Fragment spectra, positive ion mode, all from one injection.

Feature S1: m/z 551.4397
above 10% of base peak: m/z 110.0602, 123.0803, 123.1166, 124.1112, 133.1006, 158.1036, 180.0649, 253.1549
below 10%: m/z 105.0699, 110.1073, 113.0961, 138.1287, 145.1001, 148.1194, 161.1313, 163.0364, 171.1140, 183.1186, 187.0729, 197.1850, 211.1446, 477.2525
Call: By mass alone: 133.1006 C10H13+, 123.1166 C9H15+. Retention 14.2 min.

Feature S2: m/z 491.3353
above 10% of base peak: m/z 105.0685 [C8H9+], 107.0849 [C8H11+], 109.1013 [C8H13+], 113.0947 [C7H13O+], 119.0849 [C9H11+], 121.0995 [C9H13+], 123.1141, 131.0861 [C10H11+], 133.1009 [C10H13+], 135.1172 [C10H15+], 137.0582 [C8H9O2+], 145.0997 [C11H13+], 149.1313 [C11H17+], 151.1093, 175.1087, 197.1166 [C11H17O3+], 221.1582
below 10%: m/z 122.0977, 147.1157 [C11H15+], 161.0962 [C11H13O+], 165.0233, 285.1831 [C19H25O2+]
Call: Tentative composition C29H47O6+. (p = 0.52). Retention 14.2 min.

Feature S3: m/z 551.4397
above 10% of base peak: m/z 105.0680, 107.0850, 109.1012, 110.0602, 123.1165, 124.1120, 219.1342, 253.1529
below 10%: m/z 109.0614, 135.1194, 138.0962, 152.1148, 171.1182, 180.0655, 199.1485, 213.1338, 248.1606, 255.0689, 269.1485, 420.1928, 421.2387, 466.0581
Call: Ranked ion formulas (unconfirmed): C32H59N2O5+ (77% of fragment height). By mass alone: 124.1120 C8H14N+, 123.1165 C9H15+, 109.1012 C8H13+, 107.0850 C8H11+. Retention 14.2 min.

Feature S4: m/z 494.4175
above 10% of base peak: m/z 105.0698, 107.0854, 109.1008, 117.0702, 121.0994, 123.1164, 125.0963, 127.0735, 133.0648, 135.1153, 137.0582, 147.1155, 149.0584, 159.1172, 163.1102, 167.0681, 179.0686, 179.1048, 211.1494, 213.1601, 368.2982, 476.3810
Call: Ranked ion formulas (unconfirmed): C30H56NO4+ (92% of fragment height). By mass alone: 159.1172 C12H15+, 123.1164 C9H15+, 117.0702 C9H9+, 109.1008 C8H13+, 107.0854 C8H11+, 105.0698 C8H9+. Retention 14.2 min.

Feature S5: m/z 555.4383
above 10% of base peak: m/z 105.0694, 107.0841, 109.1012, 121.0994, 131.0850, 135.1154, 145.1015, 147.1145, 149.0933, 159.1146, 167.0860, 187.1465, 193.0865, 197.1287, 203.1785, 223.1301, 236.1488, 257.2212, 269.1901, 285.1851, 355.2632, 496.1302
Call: By mass alone: 145.1015 C11H13+, 131.0850 C10H11+, 109.1012 C8H13+, 105.0694 C8H9+. Retention 14.3 min.

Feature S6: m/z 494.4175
above 10% of base peak: m/z 105.0703 [C8H9+], 107.0851 [C8H11+], 109.1009 [C8H13+], 119.0848 [C9H11+], 121.1005 [C9H13+], 123.0793 [C8H11O+], 123.1166 [C9H15+], 127.0758 [C7H11O2+], 131.0849 [C10H11+], 135.1183, 137.0587 [C8H9O2+], 137.1348, 145.1017 [C11H13+], 149.0594 [C9H9O2+], 157.1004 [C12H13+], 159.1145, 161.1320 [C12H17+], 163.1487 [C12H19+], 173.1336, 176.1157, 177.0537 [C10H9O3+], 200.0416
Call: Tentative composition C30H56NO4+. Another ion of the same compound would help confirm this. (p = 0.64). Retention 14.3 min.

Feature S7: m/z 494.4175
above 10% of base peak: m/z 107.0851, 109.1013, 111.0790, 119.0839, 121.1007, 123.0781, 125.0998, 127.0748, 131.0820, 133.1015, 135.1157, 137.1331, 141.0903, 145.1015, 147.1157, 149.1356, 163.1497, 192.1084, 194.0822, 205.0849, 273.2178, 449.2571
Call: By mass alone: 145.1015 C11H13+, 137.1331 C10H17+, 133.1015 C10H13+, 121.1007 C9H13+, 109.1013 C8H13+, 107.0851 C8H11+. Retention 14.3 min.

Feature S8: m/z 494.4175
above 10% of base peak: m/z 107.0848 [C8H11+], 109.0650 [C7H9O+], 109.1012 [C8H13+], 111.0801 [C7H11O+], 111.1166 [C8H15+], 121.1015 [C9H13+], 123.0786 [C8H11O+], 123.1165 [C9H15+], 125.0937, 135.1183, 139.1102 [C9H15O+], 143.1055 [C8H15O2+], 147.1157 [C11H15+], 149.1312 [C11H17+], 159.1150 [C12H15+], 170.1070, 175.1488 [C13H19+], 181.0886, 214.1439 [C11H20NO3+], 221.1875 [C15H25O+], 291.2107, 350.1794
Call: Tentative composition C30H56NO4+. Another ion of the same compound would help confirm this. (p = 0.67). Retention 14.4 min.

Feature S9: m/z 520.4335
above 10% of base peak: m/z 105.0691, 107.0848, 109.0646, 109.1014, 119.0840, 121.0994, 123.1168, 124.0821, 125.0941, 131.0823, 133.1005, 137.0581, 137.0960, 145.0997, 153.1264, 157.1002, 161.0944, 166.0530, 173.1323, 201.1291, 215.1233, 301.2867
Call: By mass alone: 173.1323 C13H17+, 133.1005 C10H13+, 123.1168 C9H15+, 109.1014 C8H13+. Retention 14.4 min.

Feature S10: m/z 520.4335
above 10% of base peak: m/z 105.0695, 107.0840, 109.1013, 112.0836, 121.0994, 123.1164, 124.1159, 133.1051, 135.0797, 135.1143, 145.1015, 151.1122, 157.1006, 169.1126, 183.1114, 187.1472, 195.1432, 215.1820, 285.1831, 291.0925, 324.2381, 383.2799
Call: By mass alone: 157.1006 C12H13+, 151.1122 C10H15O+, 145.1015 C11H13+, 123.1164 C9H15+, 109.1013 C8H13+, 105.0695 C8H9+. Retention 14.4 min.

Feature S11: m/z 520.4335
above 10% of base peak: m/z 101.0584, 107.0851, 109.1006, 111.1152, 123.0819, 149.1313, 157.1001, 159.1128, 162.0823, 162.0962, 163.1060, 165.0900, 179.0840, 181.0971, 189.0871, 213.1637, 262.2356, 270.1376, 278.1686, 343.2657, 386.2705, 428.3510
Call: By mass alone: 163.1060 C6H15N2O3+, 111.1152 C8H15+, 109.1006 C8H13+, 107.0851 C8H11+. Retention 14.4 min.

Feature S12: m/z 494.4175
above 10% of base peak: m/z 107.0852 [C8H11+], 109.1007 [C8H13+], 119.0831, 125.0960 [C8H13O+], 133.1003 [C10H13+], 135.1169 [C10H15+], 156.0139, 159.1171 [C12H15+], 182.0974
below 10%: m/z 103.0312, 104.0305, 105.0695 [C8H9+], 108.0908, 112.1116 [C7H14N+], 123.1164 [C9H15+], 131.0859 [C10H11+], 145.1015 [C11H13+], 161.1319 [C12H17+], 164.0699 [C9H10NO2+], 173.1008, 175.1456, 189.1294
Call: Tentative composition C30H56NO4+. Another ion of the same compound would help confirm this. (p = 0.61). Retention 14.4 min.

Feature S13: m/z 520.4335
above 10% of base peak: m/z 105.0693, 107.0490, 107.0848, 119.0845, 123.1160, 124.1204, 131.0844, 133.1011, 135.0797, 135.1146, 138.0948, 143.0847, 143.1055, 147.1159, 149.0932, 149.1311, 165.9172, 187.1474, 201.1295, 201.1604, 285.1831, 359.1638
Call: By mass alone: 133.1011 C10H13+, 105.0693 C8H9+. Retention 14.5 min.

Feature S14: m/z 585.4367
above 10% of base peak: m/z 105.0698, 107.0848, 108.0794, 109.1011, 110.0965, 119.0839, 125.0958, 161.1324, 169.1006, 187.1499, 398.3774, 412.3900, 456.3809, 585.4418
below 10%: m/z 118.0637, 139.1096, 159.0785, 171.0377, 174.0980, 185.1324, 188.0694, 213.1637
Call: By mass alone: 169.1006 C13H13+, 161.1324 C12H17+, 110.0965 C7H12N+, 109.1011 C8H13+, 105.0698 C8H9+. Retention 14.5 min.

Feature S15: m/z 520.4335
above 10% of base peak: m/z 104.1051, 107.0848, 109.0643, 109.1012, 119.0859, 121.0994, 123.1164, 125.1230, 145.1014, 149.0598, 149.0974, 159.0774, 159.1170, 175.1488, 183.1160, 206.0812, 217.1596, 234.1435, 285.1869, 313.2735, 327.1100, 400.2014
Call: By mass alone: 159.1170 C12H15+, 145.1014 C11H13+, 123.1164 C9H15+, 119.0859 C9H11+, 109.1012 C8H13+. Retention 14.5 min.

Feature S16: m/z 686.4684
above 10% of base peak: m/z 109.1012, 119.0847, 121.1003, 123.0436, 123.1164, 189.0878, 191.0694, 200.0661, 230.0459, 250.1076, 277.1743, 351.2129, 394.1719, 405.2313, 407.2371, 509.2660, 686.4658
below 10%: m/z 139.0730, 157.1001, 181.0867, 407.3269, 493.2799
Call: By mass alone: 123.1164 C9H15+, 109.1012 C8H13+. Retention 14.5 min.

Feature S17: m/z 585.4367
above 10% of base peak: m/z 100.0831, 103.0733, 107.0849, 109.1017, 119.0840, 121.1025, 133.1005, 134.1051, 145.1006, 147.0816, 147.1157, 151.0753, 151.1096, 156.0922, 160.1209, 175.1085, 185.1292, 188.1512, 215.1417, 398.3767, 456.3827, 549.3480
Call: By mass alone: 145.1006 C11H13+, 133.1005 C10H13+, 109.1017 C8H13+. Retention 14.5 min.

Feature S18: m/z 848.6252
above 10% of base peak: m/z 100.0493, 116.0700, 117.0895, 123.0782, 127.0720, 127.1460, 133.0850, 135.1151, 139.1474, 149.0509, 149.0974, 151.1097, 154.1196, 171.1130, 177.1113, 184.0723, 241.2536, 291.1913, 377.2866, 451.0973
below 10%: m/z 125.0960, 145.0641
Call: By mass alone: 139.1474 C10H19+, 116.0700 C5H10NO2+, 100.0493 C3H6N3O+. Retention 14.5 min.

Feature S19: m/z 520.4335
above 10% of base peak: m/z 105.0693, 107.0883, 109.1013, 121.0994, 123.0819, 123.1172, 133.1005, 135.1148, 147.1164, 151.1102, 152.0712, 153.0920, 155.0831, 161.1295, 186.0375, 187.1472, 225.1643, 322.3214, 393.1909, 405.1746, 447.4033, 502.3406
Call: By mass alone: 152.0712 C8H10NO2+, 147.1164 C11H15+, 133.1005 C10H13+, 123.1172 C9H15+, 109.1013 C8H13+, 105.0693 C8H9+. Retention 14.5 min.

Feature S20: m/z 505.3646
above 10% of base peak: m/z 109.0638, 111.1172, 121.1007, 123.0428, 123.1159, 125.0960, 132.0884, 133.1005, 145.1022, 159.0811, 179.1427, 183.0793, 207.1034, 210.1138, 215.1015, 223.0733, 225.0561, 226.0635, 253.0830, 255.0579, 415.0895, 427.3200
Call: Ranked ion formulas (unconfirmed): C29H49N2O5+ (91% of fragment height). By mass alone: 133.1005 C10H13+, 121.1007 C9H13+, 111.1172 C8H15+. Retention 14.6 min.

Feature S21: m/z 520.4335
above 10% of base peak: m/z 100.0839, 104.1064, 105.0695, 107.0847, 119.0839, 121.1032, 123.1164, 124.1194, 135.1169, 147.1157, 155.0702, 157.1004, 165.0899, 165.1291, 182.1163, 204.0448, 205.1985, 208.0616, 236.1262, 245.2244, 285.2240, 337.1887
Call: By mass alone: 157.1004 C12H13+, 135.1169 C10H15+, 123.1164 C9H15+, 105.0695 C8H9+, 104.1064 C5H14NO+. Commonly read as 104.1064 (choline), though other structures fit. Retention 14.6 min.

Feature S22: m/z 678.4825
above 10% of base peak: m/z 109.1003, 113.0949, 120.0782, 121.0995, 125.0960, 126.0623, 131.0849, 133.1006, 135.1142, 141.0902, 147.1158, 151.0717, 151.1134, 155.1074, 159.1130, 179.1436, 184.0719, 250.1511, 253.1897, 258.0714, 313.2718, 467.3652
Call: By mass alone: 155.1074 C9H15O2+, 133.1006 C10H13+, 131.0849 C10H11+. Retention 14.7 min.

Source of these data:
Organism: Oldenlandia diffusa
MS platform: 6545 Q-TOF LC/MS
Study design: Herbal medicine extract of Oldenlandia diffusa (BHSSC) was prepared with 50% ethanol and profiled by LC-Q-TOF in positive ion mode. Five replicate data-dependent acquisition runs are provided with no comparison groups.
Preparation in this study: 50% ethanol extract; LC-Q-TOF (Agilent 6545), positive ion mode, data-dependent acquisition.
This injection: material: herbal medicine (traditional Chinese medicine) extract; extract: 50% ethanol
Dataset: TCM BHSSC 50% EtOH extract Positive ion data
Tags: TCM, 50% EtOH extract
